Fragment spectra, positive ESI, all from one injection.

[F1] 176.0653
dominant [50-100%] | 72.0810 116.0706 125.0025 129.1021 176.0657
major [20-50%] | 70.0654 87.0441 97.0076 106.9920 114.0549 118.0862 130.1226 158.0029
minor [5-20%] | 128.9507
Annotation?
Best ion formula, uncertain: C5H10N3O4+. May be an in-source fragment. Retention time: 0.4 min.

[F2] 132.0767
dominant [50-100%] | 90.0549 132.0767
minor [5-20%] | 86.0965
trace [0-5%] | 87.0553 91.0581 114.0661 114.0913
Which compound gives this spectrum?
[M+H]+ of C4H9N3O2, probably Creatine, CN(CC(=O)O)C(=N)N. Likely class: Carboxylic acids and derivatives. Estimated probability 0.88. Retention time: 0.3 min.
Possible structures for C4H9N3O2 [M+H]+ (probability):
Creatine, CN(CC(=O)O)C(=N)N: 0.88
not listed: 0.12
Annotated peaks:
90.0549 C3H8NO2+ loss of CH2N2
132.0767 precursor

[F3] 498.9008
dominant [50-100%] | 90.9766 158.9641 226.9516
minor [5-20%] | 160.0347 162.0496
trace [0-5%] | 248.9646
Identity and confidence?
Likely salt cluster ion: C7H3O10F6Na6+. Estimated probability 0.96. Retention time: 0.3 min.

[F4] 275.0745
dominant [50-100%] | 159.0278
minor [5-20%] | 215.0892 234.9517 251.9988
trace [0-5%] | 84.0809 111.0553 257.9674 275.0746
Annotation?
Tentatively Deoxyinosine, O=c1[nH]cnc2c1ncn2C1CC(O)C(CO)O1 or a related isomer (C10H12N4O4, [M+Na]+). Likely class: Purine nucleosides. Estimated probability 0.60. Retention time: 0.4 min.
Possible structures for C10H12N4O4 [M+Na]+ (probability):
Deoxyinosine, O=c1[nH]cnc2c1ncn2C1CC(O)C(CO)O1: 0.44
not listed: 0.56
Annotated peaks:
159.0278 C5H4N4NaO+
275.0746 precursor

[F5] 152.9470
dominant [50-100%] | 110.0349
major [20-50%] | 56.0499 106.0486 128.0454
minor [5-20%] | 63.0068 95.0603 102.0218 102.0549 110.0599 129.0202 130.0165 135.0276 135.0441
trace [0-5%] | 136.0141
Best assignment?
No confident match or formula. Retention time: 0.3 min.

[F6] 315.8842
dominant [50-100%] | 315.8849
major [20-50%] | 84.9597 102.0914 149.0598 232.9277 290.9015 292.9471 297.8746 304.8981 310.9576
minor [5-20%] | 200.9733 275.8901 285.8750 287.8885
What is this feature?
Reads as inorganic or metal-containing ion. Estimated probability 0.80. Retention time: 0.2 min.

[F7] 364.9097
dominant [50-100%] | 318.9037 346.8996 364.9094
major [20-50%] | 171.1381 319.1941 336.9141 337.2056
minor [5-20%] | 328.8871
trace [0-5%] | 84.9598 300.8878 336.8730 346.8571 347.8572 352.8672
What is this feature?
Reads as inorganic or metal-containing ion. Estimated probability 0.80. Retention time: 0.2 min.

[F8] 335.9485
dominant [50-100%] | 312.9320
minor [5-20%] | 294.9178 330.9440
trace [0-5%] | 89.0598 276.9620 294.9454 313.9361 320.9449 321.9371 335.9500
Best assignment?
Reads as inorganic or metal-containing ion. Estimated probability 0.80. Retention time: 0.2 min.

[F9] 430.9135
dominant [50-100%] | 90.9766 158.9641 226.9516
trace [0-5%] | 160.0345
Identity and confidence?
Likely salt cluster ion: C6H6O12Na7+. Estimated probability 0.84. Retention time: 0.3 min.

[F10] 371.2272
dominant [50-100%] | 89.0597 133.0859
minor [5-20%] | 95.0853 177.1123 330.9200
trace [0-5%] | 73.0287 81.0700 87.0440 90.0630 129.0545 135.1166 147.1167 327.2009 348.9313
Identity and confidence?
[M+H]+ of C16H34O9, probably Octaethylene glycol, OCCOCCOCCOCCOCCOCCOCCOCCO. Estimated probability 0.89. Retention time: 0.2 min.
Possible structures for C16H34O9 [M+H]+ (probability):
Octaethylene glycol, OCCOCCOCCOCCOCCOCCOCCOCCO: 0.89
not listed: 0.11
Annotated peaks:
89.0597 C4H9O2+ from *CCOCCO
95.0853 C7H11+
177.1123 C8H17O4+ from *CCOCCOCCOCCO

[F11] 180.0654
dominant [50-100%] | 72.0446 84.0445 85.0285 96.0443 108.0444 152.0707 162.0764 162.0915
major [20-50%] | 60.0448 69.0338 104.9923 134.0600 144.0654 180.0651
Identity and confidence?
Precursor loses CO to 152.0707, CH2O2 to 134.0600. Low-mass fragments fit 152.0707 C8H10NO2+, 108.0444 C6H6NO+, 85.0285 C4H5O2+, 84.0445 C4H6NO+, 72.0446 C3H6NO+, 69.0338 C4H5O+, 60.0448 C2H6NO+. Commonly read as 84.0445 (glutamate or glutamine fragment), though other structures fit. Retention time: 0.3 min.

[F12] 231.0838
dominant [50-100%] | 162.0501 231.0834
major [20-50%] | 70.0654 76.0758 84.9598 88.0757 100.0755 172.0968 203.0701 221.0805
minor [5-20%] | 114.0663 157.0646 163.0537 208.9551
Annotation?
Low-mass fragments fit 88.0757 C4H10NO+, 76.0758 C3H10NO+, 70.0654 C4H8N+. Commonly read as 70.0654 (proline immonium), though other structures fit. Retention time: 0.3 min.

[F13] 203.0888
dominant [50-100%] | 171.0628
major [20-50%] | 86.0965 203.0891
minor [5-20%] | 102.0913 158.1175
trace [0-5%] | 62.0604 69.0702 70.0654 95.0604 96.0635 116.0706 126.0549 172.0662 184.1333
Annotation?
Precursor loses CH4O to 171.0628. Retention time: 0.4 min.

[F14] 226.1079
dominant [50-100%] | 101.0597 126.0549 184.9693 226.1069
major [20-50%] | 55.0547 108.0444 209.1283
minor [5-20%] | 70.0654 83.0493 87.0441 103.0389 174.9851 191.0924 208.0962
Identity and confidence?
C11H16NO4+; most likely C11H15NO4 as [M+H]+. No structure assigned. Estimated probability 0.80. Retention time: 0.4 min.
Annotated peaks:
55.0547 C4H7+
70.0654 C4H8N+
83.0493 C5H7O+
87.0441 C4H7O2+
101.0597 C5H9O2+
103.0389 C4H7O3+
108.0444 C6H6NO+
126.0549 C6H8NO2+
208.0962 C11H14NO3+ loss of H2O
226.1069 precursor

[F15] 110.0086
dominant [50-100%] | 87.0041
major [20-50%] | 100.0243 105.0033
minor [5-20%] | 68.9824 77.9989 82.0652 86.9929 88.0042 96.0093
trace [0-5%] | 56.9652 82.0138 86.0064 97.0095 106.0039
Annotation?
Likely magnesium adduct ion: MgC3H4NO2+. Estimated probability 0.94. Retention time: 0.4 min.

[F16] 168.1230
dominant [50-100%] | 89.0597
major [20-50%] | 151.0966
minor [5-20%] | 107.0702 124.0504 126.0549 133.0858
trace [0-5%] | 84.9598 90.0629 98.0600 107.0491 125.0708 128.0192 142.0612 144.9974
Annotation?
[M+NH4]+ of C6H14O4, probably Triethylene glycol, OCCOCCOCCO. Likely class: Organooxygen compounds. Estimated probability 0.78. Retention time: 0.4 min.
Possible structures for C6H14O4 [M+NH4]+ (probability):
Triethylene glycol, OCCOCCOCCO: 0.78
not listed: 0.22
Annotated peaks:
89.0597 C4H9O2+ from *CCOCCO
107.0702 C4H11O3+ from *OCCOCCO
151.0966 C6H15O4+ loss of NH3

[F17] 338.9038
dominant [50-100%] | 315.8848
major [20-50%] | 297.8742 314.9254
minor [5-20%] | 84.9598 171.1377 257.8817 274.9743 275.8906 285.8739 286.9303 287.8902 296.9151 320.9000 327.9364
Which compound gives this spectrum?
Reads as inorganic or metal-containing ion. Estimated probability 0.80. Retention time: 0.2 min.

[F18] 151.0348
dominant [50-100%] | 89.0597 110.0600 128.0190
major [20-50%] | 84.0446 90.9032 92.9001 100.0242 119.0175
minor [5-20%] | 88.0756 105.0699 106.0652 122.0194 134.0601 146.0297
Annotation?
Likely magnesium adduct ion: MgC5H7N2O2+. This scan alone may not settle the call. Estimated probability 0.74. Retention time: 0.2 min.

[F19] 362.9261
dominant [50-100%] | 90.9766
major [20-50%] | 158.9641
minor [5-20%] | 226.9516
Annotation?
Likely salt cluster ion: C5H5O10Na6+. Estimated probability 0.94. Retention time: 0.3 min.

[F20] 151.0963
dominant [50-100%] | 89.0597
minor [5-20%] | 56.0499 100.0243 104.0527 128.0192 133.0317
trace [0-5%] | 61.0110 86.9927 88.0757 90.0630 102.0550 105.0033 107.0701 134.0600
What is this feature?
[M+H]+ of C6H14O4, probably Triethylene glycol, OCCOCCOCCO. Estimated probability 0.76. Retention time: 0.4 min.
Possible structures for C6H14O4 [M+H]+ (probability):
Triethylene glycol, OCCOCCOCCO: 0.76
not listed: 0.24
Annotated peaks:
89.0597 C4H9O2+ from *CCOCCO

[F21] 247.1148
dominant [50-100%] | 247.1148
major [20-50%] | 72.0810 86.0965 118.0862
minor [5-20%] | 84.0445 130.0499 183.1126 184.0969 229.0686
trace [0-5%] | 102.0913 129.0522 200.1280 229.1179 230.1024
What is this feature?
Low-mass fragments fit 118.0862 C5H12NO2+, 102.0913 C5H12NO+, 86.0965 C5H12N+, 84.0445 C4H6NO+. Commonly read as 86.0965 (leucine or isoleucine immonium), 84.0445 (glutamate or glutamine fragment), though other structures fit. Retention time: 0.4 min.

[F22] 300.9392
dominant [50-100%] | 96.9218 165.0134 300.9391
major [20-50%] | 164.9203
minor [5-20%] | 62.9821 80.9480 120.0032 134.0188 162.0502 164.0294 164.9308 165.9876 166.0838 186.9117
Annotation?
Reads as inorganic or metal-containing ion. This scan alone may not settle the call. Estimated probability 0.78. Retention time: 0.3 min.

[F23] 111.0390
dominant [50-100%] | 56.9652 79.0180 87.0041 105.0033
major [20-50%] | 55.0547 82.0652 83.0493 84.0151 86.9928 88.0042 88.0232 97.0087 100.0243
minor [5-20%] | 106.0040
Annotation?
No annotation. Retention time: 0.3 min.

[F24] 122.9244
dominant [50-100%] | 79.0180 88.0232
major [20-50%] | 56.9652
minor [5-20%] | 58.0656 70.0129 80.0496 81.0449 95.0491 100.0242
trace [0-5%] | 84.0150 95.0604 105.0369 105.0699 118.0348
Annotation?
Unassigned. Retention time: 0.3 min.

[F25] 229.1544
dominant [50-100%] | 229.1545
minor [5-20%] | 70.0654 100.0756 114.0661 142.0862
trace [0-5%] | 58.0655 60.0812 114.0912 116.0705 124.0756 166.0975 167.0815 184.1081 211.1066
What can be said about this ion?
Tentatively Tmap, CC(C(=O)N1CCCC1C(=O)[O-])[N+](C)(C)C (C11H21N2O3, [M]+). Likely class: Carboxylic acids and derivatives. Estimated probability 0.66. Retention time: 0.4 min.
Possible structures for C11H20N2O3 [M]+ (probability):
Tmap, CC(C(=O)N1CCCC1C(=O)[O-])[N+](C)(C)C: 0.66
not listed: 0.34
Annotated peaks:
58.0655 C3H8N+
60.0812 C3H10N+
70.0654 C4H8N+
100.0756 C5H10NO+
114.0912 C6H12NO+
116.0705 C5H10NO2+
124.0756 C7H10NO+
142.0862 C7H12NO2+ loss of C4H9NO
167.0815 C8H11N2O2+ loss of C3H10O
229.1545 precursor

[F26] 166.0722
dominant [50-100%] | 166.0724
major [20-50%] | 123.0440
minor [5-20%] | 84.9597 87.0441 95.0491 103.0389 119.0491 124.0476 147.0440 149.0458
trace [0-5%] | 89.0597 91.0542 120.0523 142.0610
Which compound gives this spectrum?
Best ion formula, uncertain: C6H8N5O+. Retention time: 0.4 min.

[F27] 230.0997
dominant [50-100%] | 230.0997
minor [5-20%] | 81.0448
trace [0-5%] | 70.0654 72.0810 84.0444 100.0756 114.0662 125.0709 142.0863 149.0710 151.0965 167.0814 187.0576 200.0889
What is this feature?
Best ion formula, uncertain: C8H17NNaO5+. Another ion of the same compound would help confirm this. Retention time: 0.4 min.

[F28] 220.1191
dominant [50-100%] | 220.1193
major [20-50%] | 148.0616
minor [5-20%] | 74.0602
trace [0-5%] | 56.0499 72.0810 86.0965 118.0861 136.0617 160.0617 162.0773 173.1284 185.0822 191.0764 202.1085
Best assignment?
Tentatively Zeatin, CC(=CCNc1nc[nH]c2ncnc1-2)CO (C10H13N5O, [M+H]+). Estimated probability 0.62. Retention time: 0.4 min.
Possible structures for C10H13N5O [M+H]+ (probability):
Zeatin, CC(=CCNc1nc[nH]c2ncnc1-2)CO: 0.62
1-(7H-purin-6-yl)piperidin-4-ol, OC1CCN(c2ncnc3nc[nH]c23)CC1: 0.04
not listed: 0.34
Annotated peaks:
56.0499 C3H6N+
72.0810 C4H10N+
74.0602 C3H8NO+
136.0617 C5H6N5+ loss of C5H8O
148.0616 C6H6N5+ loss of C4H8O
160.0617 C7H6N5+ loss of C3H8O
162.0773 C7H8N5+ loss of C3H6O
185.0822 C10H9N4+ loss of H2O + NH3
202.1085 C10H12N5+ loss of H2O
220.1193 precursor

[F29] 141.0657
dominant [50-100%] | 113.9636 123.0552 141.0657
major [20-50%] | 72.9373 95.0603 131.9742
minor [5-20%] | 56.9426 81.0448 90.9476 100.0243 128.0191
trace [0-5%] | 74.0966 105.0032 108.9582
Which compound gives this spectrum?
C6H9N2O2+; most likely C6H8N2O2 as [M+H]+. No structure assigned. Retention time: 0.3 min.

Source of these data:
Species: Homo sapiens
Mass spectrometer: Q Exactive
Study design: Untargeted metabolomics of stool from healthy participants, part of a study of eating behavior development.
Clinical group: healthy
Extract: ethanol-water (9:1)
Material: stool
Method: C18 RP-UHPLC, Q Exactive, positive mode
Study: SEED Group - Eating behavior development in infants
